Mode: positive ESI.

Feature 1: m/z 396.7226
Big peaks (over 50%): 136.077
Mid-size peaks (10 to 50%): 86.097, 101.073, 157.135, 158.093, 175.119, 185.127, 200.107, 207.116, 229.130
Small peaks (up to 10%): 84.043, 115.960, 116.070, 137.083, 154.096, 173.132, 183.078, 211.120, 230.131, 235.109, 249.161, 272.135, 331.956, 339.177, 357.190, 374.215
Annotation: Low-mass fragments fit 158.093 C6H12N3O2+, 86.097 C5H12N+. No confident formula. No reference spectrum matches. Elutes at 177 s.

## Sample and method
Sample origin: Homo sapiens
Instrument: maXis
Clinical group: HIV+, Current MDD
Mdd onset: Before HIV
Material: blood plasma
Dataset: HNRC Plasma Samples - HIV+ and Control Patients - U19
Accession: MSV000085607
